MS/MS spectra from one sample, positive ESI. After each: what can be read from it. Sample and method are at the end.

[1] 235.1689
235.1690:100[C15H23O2+ (precursor)] 179.1087:24 105.0709:10[C8H9+] 95.0867:10[C7H11+] 135.0821:9 95.0499:9[C6H7O+] 111.0816:8[C7H11O+] 107.0864:7[C8H11+] 119.0867:6[C9H11+] 81.0710:5[C6H9+] 107.0499:5[C7H7O+] 151.0771:5 137.0607:4[C8H9O2+ (loss of C7H14)] 153.0930:4 159.1193:4 219.0280:4 77.9002:4 93.9237:4
Call: The ion is C15H23O2+. Confidence 0.96. RT 19 s.
Possible structures for C15H22O2 [M+H]+ (probability): Drimenin, CC1(C)CCCC2(C)C3C(=O)OCC3=CCC12, p=0.07 | Petasol, C=C(C)C1CC2(C)C(=CC1=O)CCC(O)C2C, p=0.07 | ligucyperonol, C=C(C)C1CCC2(C)C(=C(C)C(=O)CC2O)C1, p=0.04 | none of these, p=0.82

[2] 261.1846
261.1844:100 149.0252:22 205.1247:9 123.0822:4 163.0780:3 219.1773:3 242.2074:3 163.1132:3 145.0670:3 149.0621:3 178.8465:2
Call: Tentative composition C17H25O2+. This scan alone may not settle the call. RT 25 s.

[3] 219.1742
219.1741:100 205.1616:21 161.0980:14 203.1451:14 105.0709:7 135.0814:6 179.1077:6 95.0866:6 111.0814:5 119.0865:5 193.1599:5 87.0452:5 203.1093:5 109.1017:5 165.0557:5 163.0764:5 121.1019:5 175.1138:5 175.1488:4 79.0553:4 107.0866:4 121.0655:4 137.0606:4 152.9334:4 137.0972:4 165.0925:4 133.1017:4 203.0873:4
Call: Tentative composition C15H23O+. RT 24 s.

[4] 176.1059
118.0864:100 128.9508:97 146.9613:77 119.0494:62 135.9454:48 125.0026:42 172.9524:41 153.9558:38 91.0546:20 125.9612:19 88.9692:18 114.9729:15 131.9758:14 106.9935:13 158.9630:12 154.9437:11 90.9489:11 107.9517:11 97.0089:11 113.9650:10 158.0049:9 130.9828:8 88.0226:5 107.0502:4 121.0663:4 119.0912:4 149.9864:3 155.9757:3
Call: By mass alone: 91.0546 C7H7+. Possible markers: 91.0546 (benzyl or tropylium). RT 31 s.

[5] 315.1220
149.0596:100[C9H9O2+] 105.0338:18[C7H5O+] 150.0630:11
Call: Likely Diethylene glycol dibenzoate, O=C(OCCOCCOC(=O)c1ccccc1)c1ccccc1 or a close isomer (C18H18O5, [M+H]+). Confidence 0.89. RT 19 s.
Possible structures for C18H18O5 [M+H]+ (probability): Diethylene glycol dibenzoate, O=C(OCCOCCOC(=O)c1ccccc1)c1ccccc1, p=0.42 | none of these, p=0.58

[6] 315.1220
149.0597:100[C9H9O2+] 105.0338:18[C7H5O+] 150.0632:13
Call: Likely Diethylene glycol dibenzoate, O=C(OCCOCCOC(=O)c1ccccc1)c1ccccc1 or a close isomer (C18H18O5, [M+H]+). Confidence 0.89. RT 24 s.
Possible structures for C18H18O5 [M+H]+ (probability): Diethylene glycol dibenzoate, O=C(OCCOCCOC(=O)c1ccccc1)c1ccccc1, p=0.42 | none of these, p=0.58

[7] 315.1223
149.0597:100[C9H9O2+] 105.0338:16[C7H5O+] 150.0630:11
Call: Likely Diethylene glycol dibenzoate, O=C(OCCOCCOC(=O)c1ccccc1)c1ccccc1 or a close isomer (C18H18O5, [M+H]+). Confidence 0.89. RT 29 s.
Possible structures for C18H18O5 [M+H]+ (probability): Diethylene glycol dibenzoate, O=C(OCCOCCOC(=O)c1ccccc1)c1ccccc1, p=0.42 | none of these, p=0.58

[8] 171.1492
171.1492:100[C9H19N2O+ (precursor)] 89.0715:67[C3H9N2O+ (loss of C6H10)] 139.0390:20 83.0860:15[C6H11+ (loss of C3H8N2O)] 111.0446:11 107.0863:6[C8H11+ (loss of CH8N2O)] 125.0975:5 99.0453:5 101.0246:5 97.1024:5[C7H13+ (loss of C2H6N2O)] 111.0819:4 97.0662:4 81.0711:4[C6H9+ (loss of C3H10N2O)] 83.0503:4[C5H7O+ (loss of C4H12N2)] 93.0713:4 153.0926:3 95.0865:3[C7H11+ (loss of C2H8N2O)] 79.0551:3[C6H7+ (loss of C3H12N2O)] 85.0296:2 90.0753:2 125.0610:2 95.0504:2 113.0614:1 127.0763:1 155.0357:1 156.0391:1 109.1020:1
Call: C9H19N2O+; most likely C9H18N2O as [M+H]+. No structure assigned. Confidence 0.90. RT 26 s.
Possible structures for C9H18N2O [M+H]+ (probability): 3-Cyclohexyl-1,1-dimethylurea, CN(C)C(=O)NC1CCCCC1, p=0.25 | 1-Cyclohexyl-3-ethylurea, CCNC(=O)NC1CCCCC1, p=0.05 | none of these, p=0.70

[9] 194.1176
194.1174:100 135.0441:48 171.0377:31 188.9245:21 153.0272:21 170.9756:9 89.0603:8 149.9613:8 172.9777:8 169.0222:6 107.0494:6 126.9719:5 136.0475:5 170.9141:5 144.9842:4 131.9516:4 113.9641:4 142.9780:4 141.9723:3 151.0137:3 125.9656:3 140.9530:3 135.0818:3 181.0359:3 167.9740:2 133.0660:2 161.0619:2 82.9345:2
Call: The ion is C11H16NO2+. RT 32 s.

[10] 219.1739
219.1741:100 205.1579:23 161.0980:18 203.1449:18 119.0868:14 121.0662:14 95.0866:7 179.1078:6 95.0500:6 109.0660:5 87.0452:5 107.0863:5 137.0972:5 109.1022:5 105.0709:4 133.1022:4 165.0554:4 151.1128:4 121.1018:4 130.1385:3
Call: The ion is C15H23O+. RT 18 s.

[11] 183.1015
170.0571:100 123.0442:88[C7H7O2+ (loss of C3H8O)] 125.0598:75[C7H9O2+ (loss of C3H6O)] 95.0496:72[C6H7O+ (loss of C4H8O2)] 153.0546:65[C8H9O3+ (loss of C2H6)] 165.0910:50[C10H13O2+ (loss of H2O)] 123.0806:47[C8H11O+ (loss of C2H4O2)] 95.0859:37[C7H11+ (loss of C3H4O3)] 155.0701:37[C8H11O3+ (loss of C2H4)] 99.0444:31[C5H7O2+ (loss of C5H8O)] 137.0960:30[C9H13O+ (loss of CH2O2)] 169.0495:24 97.0652:23[C6H9O+ (loss of C4H6O2)] 109.1013:23[C8H13+ (loss of C2H2O3)] 183.1039:22[C10H15O3+ (precursor)] 93.0702:21[C7H9+ (loss of C3H6O3)] 81.0704:20[C6H9+] 140.0472:20[C7H8O3+•] 157.0514:15 119.0870:14 147.0819:14 154.0642:14 137.0612:12 153.0204:11 109.0662:11 155.1087:10 85.0659:10[C5H9O+ (loss of C5H6O2)] 105.0713:9
Call: C10H15O3+; most likely C10H14O3 as [M+H]+. No structure assigned. Confidence 0.85. RT 22 s.

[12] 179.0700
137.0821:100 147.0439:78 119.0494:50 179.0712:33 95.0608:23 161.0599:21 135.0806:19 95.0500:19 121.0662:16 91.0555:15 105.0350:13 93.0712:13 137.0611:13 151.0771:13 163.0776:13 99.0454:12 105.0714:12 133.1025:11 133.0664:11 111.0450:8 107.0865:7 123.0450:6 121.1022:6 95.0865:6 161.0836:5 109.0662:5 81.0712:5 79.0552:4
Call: The ion is C10H11O3+. This scan alone may not settle the call. RT 29 s.

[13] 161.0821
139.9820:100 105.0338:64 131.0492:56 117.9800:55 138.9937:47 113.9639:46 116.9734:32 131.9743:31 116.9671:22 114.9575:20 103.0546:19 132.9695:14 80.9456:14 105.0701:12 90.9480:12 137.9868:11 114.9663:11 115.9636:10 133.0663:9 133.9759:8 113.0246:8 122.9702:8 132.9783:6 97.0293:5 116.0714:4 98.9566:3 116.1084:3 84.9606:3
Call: Reads as inorganic or metal-containing ion. Confidence 0.80. RT 31 s.

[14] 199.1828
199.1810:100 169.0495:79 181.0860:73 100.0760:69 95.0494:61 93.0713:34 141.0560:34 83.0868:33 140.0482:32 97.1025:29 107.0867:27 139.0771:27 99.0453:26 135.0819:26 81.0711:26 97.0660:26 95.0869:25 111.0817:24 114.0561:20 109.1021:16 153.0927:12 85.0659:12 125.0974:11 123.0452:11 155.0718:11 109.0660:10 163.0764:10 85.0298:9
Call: By mass alone: 100.0760 C5H10NO+. RT 30 s.

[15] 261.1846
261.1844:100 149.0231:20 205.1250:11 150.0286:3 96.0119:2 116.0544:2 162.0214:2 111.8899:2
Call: Tentative composition C17H25O2+. This scan alone may not settle the call. RT 20 s.

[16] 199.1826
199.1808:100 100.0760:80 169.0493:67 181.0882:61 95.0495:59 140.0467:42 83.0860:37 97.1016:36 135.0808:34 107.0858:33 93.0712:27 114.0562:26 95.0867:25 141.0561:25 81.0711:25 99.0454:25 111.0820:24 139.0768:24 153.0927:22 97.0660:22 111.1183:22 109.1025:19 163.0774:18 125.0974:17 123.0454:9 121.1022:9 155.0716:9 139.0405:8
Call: By mass alone: 100.0760 C5H10NO+, 97.1016 C7H13+, 83.0860 C6H11+. RT 20 s.

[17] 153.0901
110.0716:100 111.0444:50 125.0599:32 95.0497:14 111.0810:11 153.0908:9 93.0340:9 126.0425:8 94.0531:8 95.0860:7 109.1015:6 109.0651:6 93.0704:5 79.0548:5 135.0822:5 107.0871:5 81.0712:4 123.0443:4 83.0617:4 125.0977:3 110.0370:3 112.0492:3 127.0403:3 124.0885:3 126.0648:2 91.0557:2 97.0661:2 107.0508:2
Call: Precursor loses C2H4 to 125.0599, C2H2O to 111.0810, C3H6 to 111.0444. By mass alone: 125.0599 C7H9O2+, 111.0810 C7H11O+, 111.0444 C6H7O2+, 110.0716 C5H8N3+, 109.1015 C8H13+, 109.0651 C7H9O+, 95.0860 C7H11+, 95.0497 C6H7O+, 93.0704 C7H9+, 93.0340 C6H5O+. Possible markers: 110.0716 (histidine immonium). RT 27 s.

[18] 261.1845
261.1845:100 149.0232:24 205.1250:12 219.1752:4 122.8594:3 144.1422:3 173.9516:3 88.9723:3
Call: Tentative composition C17H25O2+. This spectrum alone may not be enough to confirm it. RT 30 s.

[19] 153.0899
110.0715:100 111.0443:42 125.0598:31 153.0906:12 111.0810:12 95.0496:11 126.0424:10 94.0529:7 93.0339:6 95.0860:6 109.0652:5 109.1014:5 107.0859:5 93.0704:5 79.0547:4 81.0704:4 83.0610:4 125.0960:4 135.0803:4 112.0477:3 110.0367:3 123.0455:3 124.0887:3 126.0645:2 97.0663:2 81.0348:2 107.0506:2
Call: Tentative composition C9H13O2+. RT 21 s.

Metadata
MS platform: Orbitrap (Q-Exactive)
Study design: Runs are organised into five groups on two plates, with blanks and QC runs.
Sample metadata: run type: blank
Accession: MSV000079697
